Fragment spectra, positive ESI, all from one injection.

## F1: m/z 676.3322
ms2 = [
    (56.0501, 98, "C3H6N+"),
    (64.9236, 63),
    (69.0703, 67, "C5H9+"),
    (70.0655, 162, "C4H8N+"),
    (72.0812, 339, "C4H10N+"),
    (86.0966, 1000, "C5H12N+"),
    (87.0555, 106, "C3H7N2O+"),
    (104.0530, 552, "C4H10NS+"),
    (120.0810, 308, "C8H10N+"),
    (136.0759, 144, "C8H10NO+"),
    (143.1635, 81),
    (157.1334, 87, "C8H17N2O+"),
    (165.2065, 64),
    (201.0690, 117),
    (217.0832, 77),
    (228.1349, 96, "C10H18N3O3+"),
    (229.0647, 94),
    (244.0935, 104),
    (246.0909, 298),
    (319.1351, 112),
    (375.1328, 325),
    (376.1412, 73)
]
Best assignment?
C28H50N7O10S+; most likely C28H49N7O10S as [M+H]+. No structure assigned. Likely class: Carboxylic acids and derivatives. (p = 0.86). Retention time: 2.4 min.

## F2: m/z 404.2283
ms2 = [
    (70.0655, 89, "C4H8N+"),
    (72.0811, 102, "C4H10N+"),
    (81.0701, 89, "C6H9+"),
    (86.0966, 182, "C5H12N+"),
    (120.0811, 125, "C8H10N+"),
    (161.1331, 70, "C12H17+"),
    (171.1174, 63, "C13H15+"),
    (180.1752, 89, "C12H22N+"),
    (188.1285, 52, "C9H18NO3+"),
    (206.1541, 115, "C13H20NO+ (loss of C6H14O7)"),
    (224.1649, 938, "C13H22NO2+ (loss of C6H12O6)"),
    (225.1685, 165),
    (242.1753, 1000, "C13H24NO3+ (loss of C6H10O5)"),
    (243.1787, 150),
    (252.1602, 58, "C14H22NO3+ (loss of C5H12O5)"),
    (270.1698, 206, "C14H24NO4+ (loss of C5H10O4)"),
    (288.1804, 412, "C14H26NO5+ (loss of C5H8O3)"),
    (289.1828, 87),
    (304.1909, 68, "C18H26NO3+ (loss of CH8O5)"),
    (322.2007, 65, "C18H28NO4+ (loss of CH6O4)"),
    (386.2162, 89, "C19H32NO7+ (loss of H2O)"),
    (404.2279, 292, "C19H34NO8+ (precursor)")
]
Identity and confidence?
C19H34NO8+; most likely C19H33NO8 as [M+H]+. No structure assigned. (p = 0.84). Retention time: 2.5 min.

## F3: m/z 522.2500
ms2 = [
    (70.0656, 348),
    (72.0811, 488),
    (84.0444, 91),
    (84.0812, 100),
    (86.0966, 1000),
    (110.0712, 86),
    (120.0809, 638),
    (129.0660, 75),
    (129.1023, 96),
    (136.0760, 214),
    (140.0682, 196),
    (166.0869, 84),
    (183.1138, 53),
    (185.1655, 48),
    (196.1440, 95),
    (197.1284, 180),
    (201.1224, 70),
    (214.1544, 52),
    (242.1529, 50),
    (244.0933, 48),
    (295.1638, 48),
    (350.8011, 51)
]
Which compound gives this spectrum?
Low-mass fragments fit 136.0760 C8H10NO+, 129.0660 C5H9N2O2+, 120.0809 C8H10N+, 110.0712 C5H8N3+, 86.0966 C5H12N+, 84.0812 C5H10N+, 84.0444 C4H6NO+, 72.0811 C4H10N+, 70.0656 C4H8N+. Possible markers: 136.0760 (tyrosine immonium), 120.0809 (phenylalanine immonium), 86.0966 (leucine or isoleucine immonium). Formula: undetermined. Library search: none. Retention time: 2.5 min.

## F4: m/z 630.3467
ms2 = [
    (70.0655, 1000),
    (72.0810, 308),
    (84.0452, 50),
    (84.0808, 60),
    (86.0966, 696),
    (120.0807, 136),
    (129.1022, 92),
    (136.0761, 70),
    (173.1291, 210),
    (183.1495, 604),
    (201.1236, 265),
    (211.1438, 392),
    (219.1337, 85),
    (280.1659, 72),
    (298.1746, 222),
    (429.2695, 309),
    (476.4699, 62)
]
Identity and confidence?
Low-mass fragments fit 136.0761 C8H10NO+, 120.0807 C8H10N+, 86.0966 C5H12N+, 84.0808 C5H10N+, 72.0810 C4H10N+, 70.0655 C4H8N+. Possible markers: 86.0966 (leucine or isoleucine immonium), 70.0655 (proline immonium). Formula: undetermined. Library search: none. Retention time: 2.5 min.

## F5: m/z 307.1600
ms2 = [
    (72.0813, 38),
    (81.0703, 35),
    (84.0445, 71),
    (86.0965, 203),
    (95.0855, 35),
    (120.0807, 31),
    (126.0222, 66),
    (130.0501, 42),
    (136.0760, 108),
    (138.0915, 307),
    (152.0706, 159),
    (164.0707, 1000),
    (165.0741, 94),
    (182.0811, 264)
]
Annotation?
Low-mass fragments fit 138.0915 C8H12NO+, 136.0760 C8H10NO+, 86.0965 C5H12N+, 84.0445 C4H6NO+. Possible markers: 86.0965 (leucine or isoleucine immonium). Formula: undetermined. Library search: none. Retention time: 2.5 min.

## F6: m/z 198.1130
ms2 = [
    (67.0547, 96, "C5H7+ (loss of C5H9NO3)"),
    (74.0968, 591, "C4H12N+ (loss of C6H4O3)"),
    (93.0699, 234, "C7H9+ (loss of C3H7NO3)"),
    (100.0759, 160, "C5H10NO+ (loss of C5H6O2)"),
    (106.9921, 274),
    (107.0856, 107, "C8H11+ (loss of C2H5NO3)"),
    (124.0758, 1000, "C7H10NO+ (loss of C3H6O2)"),
    (125.0026, 585),
    (125.0792, 109),
    (135.0806, 528, "C9H11O+ (loss of CH5NO2)"),
    (135.1170, 96),
    (138.0914, 195, "C8H12NO+ (loss of C2H4O2)"),
    (139.0751, 246, "C8H11O2+ (loss of C2H5NO)"),
    (153.0912, 388, "C9H13O2+ (loss of CH3NO)"),
    (158.0028, 352),
    (163.0755, 90, "C10H11O2+ (loss of H2O + NH3)"),
    (166.0868, 155, "C9H12NO2+ (loss of CH4O)"),
    (174.9851, 122),
    (176.0134, 202),
    (179.1067, 122),
    (181.0862, 306, "C10H13O3+ (loss of NH3)"),
    (198.1122, 557, "C10H16NO3+ (precursor)")
]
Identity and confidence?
Ion formula probably C10H16NO3+. (p = 0.80). Retention time: 2.6 min.

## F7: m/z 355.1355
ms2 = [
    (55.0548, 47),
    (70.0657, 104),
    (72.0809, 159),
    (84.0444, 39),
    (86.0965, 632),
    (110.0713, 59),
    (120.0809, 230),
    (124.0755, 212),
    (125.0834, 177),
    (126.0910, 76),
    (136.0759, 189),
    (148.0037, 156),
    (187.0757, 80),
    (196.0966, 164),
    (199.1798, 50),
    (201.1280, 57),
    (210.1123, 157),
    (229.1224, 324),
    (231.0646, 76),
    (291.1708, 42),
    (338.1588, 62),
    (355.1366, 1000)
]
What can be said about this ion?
Low-mass fragments fit 136.0759 C8H10NO+, 120.0809 C8H10N+, 86.0965 C5H12N+, 84.0444 C4H6NO+, 72.0809 C4H10N+, 70.0657 C4H8N+, 55.0548 C4H7+. Possible markers: 136.0759 (tyrosine immonium), 120.0809 (phenylalanine immonium), 86.0965 (leucine or isoleucine immonium). Formula: undetermined. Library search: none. Retention time: 2.6 min.

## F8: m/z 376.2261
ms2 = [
    (56.0500, 85, "C3H6N+"),
    (70.0655, 274, "C4H8N+"),
    (86.0966, 423, "C5H12N+"),
    (104.0529, 413, "C4H10NS+"),
    (120.0810, 58, "C8H10N+"),
    (132.1019, 49, "C6H14NO2+"),
    (143.1183, 31),
    (161.0961, 41, "C11H13O+"),
    (169.1337, 36),
    (172.1156, 416, "C9H18NS+"),
    (173.1187, 32),
    (189.0906, 34),
    (207.1018, 41),
    (217.1370, 1000, "C10H21N2OS+ (loss of C7H13NO3)"),
    (218.1402, 129),
    (245.1315, 300, "C11H21N2O2S+ (loss of C6H13NO2)"),
    (245.1857, 104, "C12H25N2O3+ (loss of C5H9NOS)"),
    (246.1344, 43),
    (263.1389, 59),
    (376.2255, 32, "C17H34N3O4S+ (precursor)")
]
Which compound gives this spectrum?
Ion formula probably C17H34N3O4S+. A better scan would help confirm this. (p = 0.57). Retention time: 2.6 min.

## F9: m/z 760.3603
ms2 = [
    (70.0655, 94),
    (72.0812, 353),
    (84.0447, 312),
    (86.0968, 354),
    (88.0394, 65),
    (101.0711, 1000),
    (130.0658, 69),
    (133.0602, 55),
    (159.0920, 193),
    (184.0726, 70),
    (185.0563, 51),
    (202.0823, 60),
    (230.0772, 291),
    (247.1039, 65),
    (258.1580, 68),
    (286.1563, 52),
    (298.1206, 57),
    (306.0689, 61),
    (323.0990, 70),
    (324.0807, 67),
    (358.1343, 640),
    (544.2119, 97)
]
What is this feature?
Low-mass fragments fit 159.0920 C10H11N2+, 130.0658 C9H8N+, 101.0711 C4H9N2O+, 88.0394 C3H6NO2+, 86.0968 C5H12N+, 84.0447 C4H6NO+, 72.0812 C4H10N+, 70.0655 C4H8N+. Possible markers: 159.0920 (tryptophan immonium), 84.0447 (glutamate or glutamine fragment). Formula: undetermined. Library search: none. Retention time: 2.6 min.

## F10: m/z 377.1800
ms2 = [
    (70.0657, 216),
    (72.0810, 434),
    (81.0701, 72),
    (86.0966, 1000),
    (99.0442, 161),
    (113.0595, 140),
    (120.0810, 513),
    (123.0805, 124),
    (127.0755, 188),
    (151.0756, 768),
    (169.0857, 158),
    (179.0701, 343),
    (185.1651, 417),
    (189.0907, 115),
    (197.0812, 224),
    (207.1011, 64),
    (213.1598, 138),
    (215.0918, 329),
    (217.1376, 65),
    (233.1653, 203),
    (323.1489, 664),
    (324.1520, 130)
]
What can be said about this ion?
Mass differences fit 3 H2O to 323.1489. Low-mass fragments fit 127.0755 C7H11O2+, 120.0810 C8H10N+, 86.0966 C5H12N+, 81.0701 C6H9+, 72.0810 C4H10N+, 70.0657 C4H8N+. Possible markers: 120.0810 (phenylalanine immonium), 86.0966 (leucine or isoleucine immonium), 70.0657 (proline immonium). Formula: undetermined. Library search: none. Retention time: 2.7 min.

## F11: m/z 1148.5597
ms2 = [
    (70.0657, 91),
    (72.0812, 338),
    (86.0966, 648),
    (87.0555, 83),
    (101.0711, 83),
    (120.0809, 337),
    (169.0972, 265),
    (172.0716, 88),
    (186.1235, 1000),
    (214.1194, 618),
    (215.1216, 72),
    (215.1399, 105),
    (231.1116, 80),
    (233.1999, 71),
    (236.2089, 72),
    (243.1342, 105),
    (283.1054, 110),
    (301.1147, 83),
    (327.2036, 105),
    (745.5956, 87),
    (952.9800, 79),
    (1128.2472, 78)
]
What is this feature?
Low-mass fragments fit 120.0809 C8H10N+, 101.0711 C4H9N2O+, 87.0555 C3H7N2O+, 86.0966 C5H12N+, 72.0812 C4H10N+, 70.0657 C4H8N+. Possible markers: 120.0809 (phenylalanine immonium), 86.0966 (leucine or isoleucine immonium). Formula: undetermined. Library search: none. Retention time: 2.7 min.

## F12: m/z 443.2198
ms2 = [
    (70.0655, 343, "C4H8N+"),
    (72.0811, 1000, "C4H10N+"),
    (84.0810, 48, "C5H10N+"),
    (86.0965, 899, "C5H12N+"),
    (90.9774, 47),
    (110.0714, 56),
    (120.0807, 306, "C8H10N+"),
    (136.0758, 217, "C8H10NO+"),
    (137.0965, 52, "C9H13O+"),
    (163.0755, 158, "C10H11O2+"),
    (177.0551, 172, "C10H9O3+"),
    (185.1657, 180, "C10H21N2O+"),
    (199.1795, 51, "C11H23N2O+"),
    (213.1605, 98, "C11H21N2O2+"),
    (231.1717, 165, "C11H23N2O3+"),
    (313.1053, 173),
    (354.1339, 170, "C20H20NO5+ (loss of C4H11NO)"),
    (355.1175, 163, "C20H19O6+ (loss of C4H12N2)"),
    (396.9376, 47),
    (425.2077, 443, "C24H29N2O5+ (loss of H2O)"),
    (426.2095, 54),
    (443.2206, 601, "C24H31N2O6+ (precursor)")
]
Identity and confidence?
Ion formula probably C24H31N2O6+. (p = 0.66). Retention time: 2.7 min.

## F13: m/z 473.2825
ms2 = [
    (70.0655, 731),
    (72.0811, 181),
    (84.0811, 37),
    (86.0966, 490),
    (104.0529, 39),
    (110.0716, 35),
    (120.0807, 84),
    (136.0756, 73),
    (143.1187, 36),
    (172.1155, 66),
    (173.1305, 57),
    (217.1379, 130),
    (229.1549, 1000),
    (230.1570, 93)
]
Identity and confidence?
Low-mass fragments fit 120.0807 C8H10N+, 86.0966 C5H12N+, 72.0811 C4H10N+, 70.0655 C4H8N+. Possible markers: 86.0966 (leucine or isoleucine immonium), 70.0655 (proline immonium). Formula candidates: C27H41N2O3S+ 0.24. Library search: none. Retention time: 2.7 min.

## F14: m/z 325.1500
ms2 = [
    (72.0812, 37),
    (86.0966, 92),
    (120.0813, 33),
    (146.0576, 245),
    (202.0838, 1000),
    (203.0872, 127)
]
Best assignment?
Low-mass fragments fit 86.0966 C5H12N+. Formula candidates: C14H21N4O5+ 0.42. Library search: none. Retention time: 2.7 min.

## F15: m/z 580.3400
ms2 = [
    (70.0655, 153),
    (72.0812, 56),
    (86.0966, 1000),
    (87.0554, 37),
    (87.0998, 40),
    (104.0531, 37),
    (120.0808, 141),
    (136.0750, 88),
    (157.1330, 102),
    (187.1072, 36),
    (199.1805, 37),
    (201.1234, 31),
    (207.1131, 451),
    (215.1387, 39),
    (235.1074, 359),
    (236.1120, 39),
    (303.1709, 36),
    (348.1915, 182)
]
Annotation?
Low-mass fragments fit 120.0808 C8H10N+, 86.0966 C5H12N+, 72.0812 C4H10N+, 70.0655 C4H8N+. Possible markers: 86.0966 (leucine or isoleucine immonium), 70.0655 (proline immonium). Formula: undetermined. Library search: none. Retention time: 2.7 min.

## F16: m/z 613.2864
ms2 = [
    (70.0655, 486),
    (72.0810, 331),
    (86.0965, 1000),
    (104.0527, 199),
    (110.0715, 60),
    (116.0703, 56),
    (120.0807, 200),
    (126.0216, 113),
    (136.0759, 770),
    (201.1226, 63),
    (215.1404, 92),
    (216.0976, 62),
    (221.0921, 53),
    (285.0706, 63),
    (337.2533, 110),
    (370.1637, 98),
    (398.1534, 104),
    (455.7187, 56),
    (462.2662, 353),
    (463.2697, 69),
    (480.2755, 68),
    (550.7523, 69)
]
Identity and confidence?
Low-mass fragments fit 136.0759 C8H10NO+, 120.0807 C8H10N+, 116.0703 C5H10NO2+, 86.0965 C5H12N+, 72.0810 C4H10N+, 70.0655 C4H8N+. Possible markers: 136.0759 (tyrosine immonium), 120.0807 (phenylalanine immonium), 86.0965 (leucine or isoleucine immonium). Formula: undetermined. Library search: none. Retention time: 2.7 min.

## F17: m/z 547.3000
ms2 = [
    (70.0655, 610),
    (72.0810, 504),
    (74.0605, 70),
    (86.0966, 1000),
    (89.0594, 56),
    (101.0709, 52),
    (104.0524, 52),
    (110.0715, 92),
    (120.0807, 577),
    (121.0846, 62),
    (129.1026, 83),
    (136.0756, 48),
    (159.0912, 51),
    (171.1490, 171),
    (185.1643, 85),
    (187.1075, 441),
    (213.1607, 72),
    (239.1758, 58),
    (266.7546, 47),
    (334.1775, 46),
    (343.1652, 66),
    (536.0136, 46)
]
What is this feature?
Low-mass fragments fit 159.0912 C10H11N2+, 129.1026 C6H13N2O+, 120.0807 C8H10N+, 101.0709 C4H9N2O+, 89.0594 C4H9O2+, 86.0966 C5H12N+, 74.0605 C3H8NO+, 72.0810 C4H10N+, 70.0655 C4H8N+. Possible markers: 120.0807 (phenylalanine immonium), 86.0966 (leucine or isoleucine immonium), 70.0655 (proline immonium). Formula candidates: C29H43N2O8+ 0.20. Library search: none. Retention time: 2.7 min.

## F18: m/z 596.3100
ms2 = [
    (70.0655, 1000, "C4H8N+"),
    (72.0810, 182, "C4H10N+"),
    (84.0446, 72, "C4H6NO+"),
    (86.0967, 387, "C5H12N+"),
    (91.9263, 53),
    (101.0717, 49, "C4H9N2O+"),
    (102.0553, 62, "C4H8NO2+"),
    (104.0528, 72),
    (110.0714, 152, "C5H8N3+"),
    (120.0808, 700, "C8H10N+"),
    (126.0216, 82),
    (129.9433, 50),
    (136.0762, 58, "C8H10NO+"),
    (157.0972, 222, "C7H13N2O2+"),
    (185.0925, 323, "C8H13N2O3+"),
    (215.1392, 958, "C10H19N2O3+"),
    (216.1428, 85),
    (267.1486, 185, "C17H19N2O+"),
    (284.1587, 52),
    (302.1715, 312, "C13H24N3O5+"),
    (462.2674, 85, "C30H32N5+ (loss of CH10O7)"),
    (463.2682, 54)
]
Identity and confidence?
C31H42N5O7+; most likely C31H41N5O7 as [M+H]+. No structure assigned. Likely class: Polypeptides. A better scan would help confirm this. (p = 0.81). Retention time: 2.7 min.
Chance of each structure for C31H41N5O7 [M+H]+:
- CCC(C)C(NC(=O)C(N)Cc1ccc(O)cc1)C(=O)N1CCCC1C(=O)NC(Cc1ccccc1)C(=O)NCC(=O)O (in silico), p=0.13
- something else, p=0.87

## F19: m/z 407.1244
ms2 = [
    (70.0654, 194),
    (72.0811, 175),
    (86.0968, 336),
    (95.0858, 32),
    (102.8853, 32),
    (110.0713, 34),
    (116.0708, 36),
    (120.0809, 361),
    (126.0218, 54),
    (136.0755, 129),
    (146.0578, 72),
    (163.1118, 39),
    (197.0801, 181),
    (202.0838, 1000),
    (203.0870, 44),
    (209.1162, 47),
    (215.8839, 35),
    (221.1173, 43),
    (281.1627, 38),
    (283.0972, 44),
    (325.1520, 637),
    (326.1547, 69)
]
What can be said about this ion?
Low-mass fragments fit 120.0809 C8H10N+, 86.0968 C5H12N+, 72.0811 C4H10N+, 70.0654 C4H8N+. Possible markers: 120.0809 (phenylalanine immonium), 86.0968 (leucine or isoleucine immonium), 70.0654 (proline immonium). Formula: undetermined. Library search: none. Retention time: 2.8 min.

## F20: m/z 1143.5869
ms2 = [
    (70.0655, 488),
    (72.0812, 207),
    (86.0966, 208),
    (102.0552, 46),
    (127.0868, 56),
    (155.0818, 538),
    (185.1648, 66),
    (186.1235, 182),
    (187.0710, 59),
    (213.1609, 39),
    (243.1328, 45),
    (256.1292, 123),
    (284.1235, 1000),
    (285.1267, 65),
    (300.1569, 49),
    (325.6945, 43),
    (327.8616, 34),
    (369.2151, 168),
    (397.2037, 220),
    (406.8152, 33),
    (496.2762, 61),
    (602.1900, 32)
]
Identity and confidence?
Low-mass fragments fit 127.0868 C6H11N2O+, 86.0966 C5H12N+, 72.0812 C4H10N+, 70.0655 C4H8N+. Possible markers: 86.0966 (leucine or isoleucine immonium), 70.0655 (proline immonium). Formula: undetermined. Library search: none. Retention time: 2.8 min.

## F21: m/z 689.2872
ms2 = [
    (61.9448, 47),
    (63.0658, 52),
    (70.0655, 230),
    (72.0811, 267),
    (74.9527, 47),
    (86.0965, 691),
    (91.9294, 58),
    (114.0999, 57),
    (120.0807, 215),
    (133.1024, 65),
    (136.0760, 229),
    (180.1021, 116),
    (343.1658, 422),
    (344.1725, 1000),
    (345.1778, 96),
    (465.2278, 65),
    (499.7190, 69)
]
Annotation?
Low-mass fragments fit 136.0760 C8H10NO+, 120.0807 C8H10N+, 86.0965 C5H12N+, 72.0811 C4H10N+, 70.0655 C4H8N+. Possible markers: 136.0760 (tyrosine immonium), 120.0807 (phenylalanine immonium), 86.0965 (leucine or isoleucine immonium). Formula: undetermined. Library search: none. Retention time: 2.8 min.

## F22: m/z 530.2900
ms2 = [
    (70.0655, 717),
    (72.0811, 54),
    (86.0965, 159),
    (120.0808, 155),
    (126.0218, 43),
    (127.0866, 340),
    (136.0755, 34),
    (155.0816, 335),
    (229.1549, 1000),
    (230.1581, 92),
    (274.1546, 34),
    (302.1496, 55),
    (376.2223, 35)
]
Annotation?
Low-mass fragments fit 120.0808 C8H10N+, 86.0965 C5H12N+, 72.0811 C4H10N+, 70.0655 C4H8N+. Possible markers: 120.0808 (phenylalanine immonium), 86.0965 (leucine or isoleucine immonium), 70.0655 (proline immonium). Formula candidates: C25H44N3O7S+ 0.12. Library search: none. Retention time: 2.8 min.

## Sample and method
Sample origin: Mus musculus
MS platform: Q Exactive
Preparation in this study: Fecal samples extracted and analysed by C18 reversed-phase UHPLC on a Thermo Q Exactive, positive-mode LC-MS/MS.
Sample: method: C18 RP UHPLC, Q Exactive, positive mode; time: before sleep disruption; treatment: sleep disruption; strain: C57BL/6N; medium: high-fat diet; material: feces; latitude and longitude as deposited: 42.06 N, 87.67 W
Data set: ONR MouseStudy
Accession: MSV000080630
